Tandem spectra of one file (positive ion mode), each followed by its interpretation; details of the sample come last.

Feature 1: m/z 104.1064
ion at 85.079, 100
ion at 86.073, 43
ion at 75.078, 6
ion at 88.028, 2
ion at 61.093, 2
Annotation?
Tentative composition C5H14NO+. This scan alone may not settle the call. Some main peaks are unassigned, so the spectrum may be mixed. RT = 1.9 min

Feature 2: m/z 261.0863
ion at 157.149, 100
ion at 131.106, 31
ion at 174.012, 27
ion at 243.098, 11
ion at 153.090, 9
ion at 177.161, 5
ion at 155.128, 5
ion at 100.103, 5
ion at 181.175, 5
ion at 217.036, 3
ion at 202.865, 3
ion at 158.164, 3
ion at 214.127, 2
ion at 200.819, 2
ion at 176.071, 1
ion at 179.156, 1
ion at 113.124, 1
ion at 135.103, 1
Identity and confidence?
Ion formula C8H18N2NaO4S+; adduct and structure open. This scan alone may not settle the call. Some main peaks are unassigned, so the spectrum may be mixed. RT = 1.8 min

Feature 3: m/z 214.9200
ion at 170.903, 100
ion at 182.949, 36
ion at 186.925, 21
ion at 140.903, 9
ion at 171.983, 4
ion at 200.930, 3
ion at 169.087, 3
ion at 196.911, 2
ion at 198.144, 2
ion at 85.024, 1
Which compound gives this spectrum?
Likely inorganic or metal-containing ion. Confidence 0.80. RT = 1.5 min

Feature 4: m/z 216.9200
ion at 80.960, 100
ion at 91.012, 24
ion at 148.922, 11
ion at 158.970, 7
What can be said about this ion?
Likely inorganic or metal-containing ion. This scan alone may not settle the call. Confidence 0.78. RT = 1.7 min

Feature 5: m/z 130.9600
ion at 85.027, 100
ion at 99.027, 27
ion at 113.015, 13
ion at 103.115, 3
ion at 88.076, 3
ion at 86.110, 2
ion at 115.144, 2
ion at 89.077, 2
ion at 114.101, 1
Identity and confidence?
Likely inorganic or metal-containing ion. This scan alone may not settle the call. Confidence 0.78. RT = 1.4 min

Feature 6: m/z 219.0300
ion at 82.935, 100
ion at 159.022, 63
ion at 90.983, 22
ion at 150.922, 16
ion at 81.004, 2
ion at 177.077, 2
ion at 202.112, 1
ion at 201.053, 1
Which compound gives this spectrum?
Likely inorganic or metal-containing ion. Confidence 0.80. RT = 1.8 min

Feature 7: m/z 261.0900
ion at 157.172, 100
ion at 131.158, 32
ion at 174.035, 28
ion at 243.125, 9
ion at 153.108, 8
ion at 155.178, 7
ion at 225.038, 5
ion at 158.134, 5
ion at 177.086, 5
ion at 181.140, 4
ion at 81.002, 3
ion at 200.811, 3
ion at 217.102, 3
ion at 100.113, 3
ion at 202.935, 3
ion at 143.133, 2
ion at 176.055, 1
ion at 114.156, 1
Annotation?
Ion formula C8H18N2NaO4S+; adduct and structure open. This scan alone may not settle the call. Some main peaks are unassigned, so the spectrum may be mixed. RT = 1.9 min

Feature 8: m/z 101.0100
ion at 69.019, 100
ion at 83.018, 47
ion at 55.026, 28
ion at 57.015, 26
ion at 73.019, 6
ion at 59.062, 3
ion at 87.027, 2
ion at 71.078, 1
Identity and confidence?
Likely inorganic or metal-containing ion. This scan alone may not settle the call. Confidence 0.78. RT = 1.4 min

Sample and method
Source: Homo sapiens
Acquired on: LTQ Orbitrap Velos (Thermo Scientific)
Run details: material: maternal plasma
Study: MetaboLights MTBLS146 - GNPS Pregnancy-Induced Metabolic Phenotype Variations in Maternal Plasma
